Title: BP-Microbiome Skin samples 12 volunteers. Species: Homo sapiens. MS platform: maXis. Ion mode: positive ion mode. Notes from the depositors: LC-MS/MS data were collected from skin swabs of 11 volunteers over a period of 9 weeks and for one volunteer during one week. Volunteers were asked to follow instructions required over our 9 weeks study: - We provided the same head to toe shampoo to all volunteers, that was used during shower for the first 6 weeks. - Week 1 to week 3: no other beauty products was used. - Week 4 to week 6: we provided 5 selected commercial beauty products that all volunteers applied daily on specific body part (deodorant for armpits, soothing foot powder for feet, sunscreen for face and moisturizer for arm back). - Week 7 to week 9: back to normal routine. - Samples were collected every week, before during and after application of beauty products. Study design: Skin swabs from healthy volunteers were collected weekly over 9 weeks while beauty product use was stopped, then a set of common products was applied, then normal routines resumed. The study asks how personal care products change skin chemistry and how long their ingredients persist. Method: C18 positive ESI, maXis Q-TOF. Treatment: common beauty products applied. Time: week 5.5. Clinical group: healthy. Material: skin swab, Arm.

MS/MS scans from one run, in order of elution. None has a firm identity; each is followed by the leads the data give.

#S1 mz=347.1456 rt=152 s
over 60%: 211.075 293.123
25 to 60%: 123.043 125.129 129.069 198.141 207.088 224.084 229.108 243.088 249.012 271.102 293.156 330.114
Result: Tentative composition C19H23O6+. This scan alone may not settle the call. Much of the strong signal is not assigned to this ion.

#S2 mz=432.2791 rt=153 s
over 60%: 133.087 415.253 [C18H39O10+] 432.280 [precursor]
25 to 60%: 177.112 [C8H17O4+] 416.260
5 to 25%: 89.060 [C4H9O2+] 221.138 [C10H21O5+] 265.171 283.172 303.088 327.193 358.658 417.264 426.085
Result: Tentative composition C18H42NO10+. Another ion of the same compound would help confirm this.

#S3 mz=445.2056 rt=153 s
over 60%: 265.144 [C15H21O4+]
25 to 60%: 247.132 [C15H19O3+] 266.144
5 to 25%: 121.097 161.059 [C10H9O2+] 175.099 187.110 [C13H15O+] 193.088 194.089 214.093 217.123 [C14H17O2+] 267.160 [C15H23O4+] 283.158 436.484
Result: Likely dihydrophaseic acid 4-O-glucoside, CC(C=CC1(O)C2(C)COC1(C)CC(OC1OC(CO)C(O)C(O)C1O)C2)=CC(=O)O or a close isomer (C21H32O10, [M+H]+).
Possible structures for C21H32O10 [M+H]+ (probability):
dihydrophaseic acid 4-O-glucoside, CC(C=CC1(O)C2(C)COC1(C)CC(OC1OC(CO)C(O)C(O)C1O)C2)=CC(=O)O: 0.80
none of these: 0.20

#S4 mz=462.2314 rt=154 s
over 60%: 265.143 [C15H21O4+]
25 to 60%: 247.131 [C15H19O3+] 266.147
5 to 25%: 95.060 111.042 155.118 157.095 169.070 [C5H13O6+] 173.096 [C12H13O+] 175.073 193.086 [C11H13O3+] 216.120 217.131 381.144
Result: Tentatively dihydrophaseic acid 4-O-glucoside, CC(C=CC1(O)C2(C)COC1(C)CC(OC1OC(CO)C(O)C(O)C1O)C2)=CC(=O)O or a related isomer (C21H32O10, [M+NH4]+).
Possible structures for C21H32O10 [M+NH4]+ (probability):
dihydrophaseic acid 4-O-glucoside, CC(C=CC1(O)C2(C)COC1(C)CC(OC1OC(CO)C(O)C(O)C1O)C2)=CC(=O)O: 0.63
none of these: 0.37

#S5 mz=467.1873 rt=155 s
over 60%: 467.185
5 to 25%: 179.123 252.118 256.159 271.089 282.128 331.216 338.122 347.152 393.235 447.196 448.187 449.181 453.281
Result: Ion formula C21H32NaO10+; adduct and structure open. Another ion of the same compound would help confirm this. Much of the strong signal is not assigned to this ion.

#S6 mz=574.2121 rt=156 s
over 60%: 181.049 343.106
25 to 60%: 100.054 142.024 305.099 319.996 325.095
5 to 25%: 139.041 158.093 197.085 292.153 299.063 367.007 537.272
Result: Tentative composition C25H36NO14+. This scan alone may not settle the call.

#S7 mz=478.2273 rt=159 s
over 60%: 133.049 [C5H9O4+]
25 to 60%: 107.050 [C7H7O+] 149.096 [C10H13O+] 239.133
5 to 25%: 97.030 115.040 [C5H7O3+] 116.043 137.057 187.077 [C12H11O2+] 191.105 199.018 267.104 275.131 329.156 [C16H25O7+]
Result: Tentatively CC(CCc1ccc(O)cc1)OC1OC(COC2OCC(O)(CO)C2O)C(O)C(O)C1O or a related isomer (C21H32O11, [M+NH4]+).
Possible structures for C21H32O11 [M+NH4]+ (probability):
CC(CCc1ccc(O)cc1)OC1OC(COC2OCC(O)(CO)C2O)C(O)C(O)C1O: 0.13
CC(O)CCc1ccc(OC2OC(COC3OC(CO)C(O)C3O)C(O)C(O)C2O)cc1: 0.06
CC(CCc1ccc(O)cc1)OC1OC(COC2OCC(O)C(O)C2O)C(O)C(O)C1O: 0.03
none of these: 0.78

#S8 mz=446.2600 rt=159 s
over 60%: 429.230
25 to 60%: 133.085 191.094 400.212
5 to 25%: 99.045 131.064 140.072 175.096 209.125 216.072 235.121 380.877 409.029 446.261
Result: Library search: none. No formula scored well. By mass alone: 140.072 C7H10NO2+.

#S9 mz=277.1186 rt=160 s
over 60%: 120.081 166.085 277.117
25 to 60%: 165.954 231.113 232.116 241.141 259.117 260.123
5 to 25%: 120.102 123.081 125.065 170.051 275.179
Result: C14H17N2O4+; most likely C14H16N2O4 as [M+H]+. No structure assigned.

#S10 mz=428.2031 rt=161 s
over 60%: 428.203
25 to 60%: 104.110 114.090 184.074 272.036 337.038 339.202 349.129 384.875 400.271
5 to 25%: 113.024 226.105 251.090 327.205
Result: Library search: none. No formula scored well. By mass alone: 113.024 C5H5O3+.

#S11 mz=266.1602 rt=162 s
over 60%: 213.112 [C11H17O4+] 231.123 [C11H19O5+]
25 to 60%: 157.087 [C8H13O3+] 232.125 249.133 [C11H21O6+]
5 to 25%: 111.083 121.067 129.090 [C7H13O2+] 153.077 [C5H13O5+] 159.094 175.094 191.103 213.142 214.115
Result: Tentatively the lipid MG 8:1;O2 (C11H20O6, [M+NH4]+).

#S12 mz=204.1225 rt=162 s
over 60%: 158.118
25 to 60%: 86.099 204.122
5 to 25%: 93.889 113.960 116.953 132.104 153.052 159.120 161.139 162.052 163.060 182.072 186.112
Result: Ion formula C9H18NO4+; adduct and structure open.

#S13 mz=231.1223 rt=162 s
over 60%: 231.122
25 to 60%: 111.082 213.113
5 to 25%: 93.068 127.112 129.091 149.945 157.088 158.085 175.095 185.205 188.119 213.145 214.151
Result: Tentative composition C11H19O5+. This scan alone may not settle the call.

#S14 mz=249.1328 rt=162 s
over 60%: 213.112 [C11H17O4+] 231.123 [C11H19O5+]
25 to 60%: 157.086 [C8H13O3+] 175.097 [C8H15O4+]
5 to 25%: 93.073 103.122 111.078 111.846 167.140 168.174 195.103 [C11H15O3+] 203.131 214.117 238.142
Result: Tentative composition C11H21O6+.

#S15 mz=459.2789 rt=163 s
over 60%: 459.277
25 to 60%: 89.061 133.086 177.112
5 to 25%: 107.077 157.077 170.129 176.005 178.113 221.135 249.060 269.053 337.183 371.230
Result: [M+H]+ of C20H42O11, probably decaethylene glycol, OCCOCCOCCOCCOCCOCCOCCOCCOCCOCCO.
